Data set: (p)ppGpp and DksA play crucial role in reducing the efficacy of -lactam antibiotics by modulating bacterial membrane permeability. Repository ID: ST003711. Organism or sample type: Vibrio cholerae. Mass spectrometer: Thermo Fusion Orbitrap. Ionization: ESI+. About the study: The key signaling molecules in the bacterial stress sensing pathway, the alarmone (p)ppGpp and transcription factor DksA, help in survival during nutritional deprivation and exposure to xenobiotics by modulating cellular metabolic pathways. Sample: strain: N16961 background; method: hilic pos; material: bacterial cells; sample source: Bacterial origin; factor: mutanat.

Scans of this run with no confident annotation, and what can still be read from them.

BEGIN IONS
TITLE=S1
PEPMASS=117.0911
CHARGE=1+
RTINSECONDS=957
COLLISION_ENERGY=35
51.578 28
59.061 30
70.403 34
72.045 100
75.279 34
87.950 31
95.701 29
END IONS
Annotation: Likely formula C6H12O2 ([M+H]+, ion C6H13O2+). Some main peaks are unassigned, so the spectrum may be mixed.

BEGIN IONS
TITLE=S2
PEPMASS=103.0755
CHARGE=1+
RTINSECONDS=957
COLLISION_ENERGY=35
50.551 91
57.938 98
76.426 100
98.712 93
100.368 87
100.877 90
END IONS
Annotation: Best ion formula, uncertain: C5H11O2+. This scan alone may not settle the call. Some main peaks are unassigned, so the spectrum may be mixed.

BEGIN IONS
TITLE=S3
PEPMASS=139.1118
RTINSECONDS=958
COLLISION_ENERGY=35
59.585 11
69.034 100 C4H5O+
77.635 11
92.273 12
139.112 73 precursor
END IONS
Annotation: Likely formula C9H14O ([M+H]+, ion C9H15O+). This scan alone may not settle the call. Estimated probability 0.82.
Possible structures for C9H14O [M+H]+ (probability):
  Isophorone, CC1=CC(=O)CC(C)(C)C1 24%
  Nona-2,5-dien-4-one, CC=CC(=O)C=CCCC 4%
  6-methylocta-2,5-dien-4-one, CC=CC(=O)C=C(C)CC 4%
  other 68%

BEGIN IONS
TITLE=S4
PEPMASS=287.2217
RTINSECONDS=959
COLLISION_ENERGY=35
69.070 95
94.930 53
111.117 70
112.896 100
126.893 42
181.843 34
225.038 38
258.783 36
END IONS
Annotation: [M+H]+ of C16H30O4, probably 2,2,4-Trimethyl-1,3-pentadienol diisobutyrate, CC(C)C(=O)OCC(C)(C)C(OC(=O)C(C)C)C(C)C. Some main peaks are unassigned, so the spectrum may be mixed.

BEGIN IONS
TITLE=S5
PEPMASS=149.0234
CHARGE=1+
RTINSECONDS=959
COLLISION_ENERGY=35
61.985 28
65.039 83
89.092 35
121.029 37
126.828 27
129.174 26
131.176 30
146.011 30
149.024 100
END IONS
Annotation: The ion is C8H5O3+.

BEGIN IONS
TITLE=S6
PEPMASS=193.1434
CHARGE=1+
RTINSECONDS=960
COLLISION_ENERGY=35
59.050 100 C3H7O+
74.236 5
93.345 4
112.734 4
146.376 3
171.861 4
173.533 11
173.548 11
173.556 4
END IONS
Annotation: The ion is C9H21O4+. This scan alone may not settle the call. Estimated probability 0.95.

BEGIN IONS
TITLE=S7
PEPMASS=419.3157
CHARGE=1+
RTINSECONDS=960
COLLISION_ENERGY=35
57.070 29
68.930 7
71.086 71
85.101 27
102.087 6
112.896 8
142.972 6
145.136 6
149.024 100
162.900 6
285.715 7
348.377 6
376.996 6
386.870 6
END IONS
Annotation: Candidate ion formulas, none certain: C26H43O4+ (score 0.78, explains 54%). The first would be C26H42O4 as [M+H]+. Assuming C26H43O4+: main product ions: 149.024 C8H5O3+, 85.101 C6H13+, 71.086 C5H11+, 57.070 C4H9+. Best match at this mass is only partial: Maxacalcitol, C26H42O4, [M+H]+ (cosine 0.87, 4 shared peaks).

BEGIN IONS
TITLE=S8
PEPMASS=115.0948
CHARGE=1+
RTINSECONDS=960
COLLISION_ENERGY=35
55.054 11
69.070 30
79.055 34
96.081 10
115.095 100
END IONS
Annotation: [M+H]+ of C6H11NO; best candidate, uncertain: Caprolactam, OC1=NCCCCC1. What was isolated is the M+1 isotope of that ion. Estimated probability 0.68. The spectrum may be mixed.
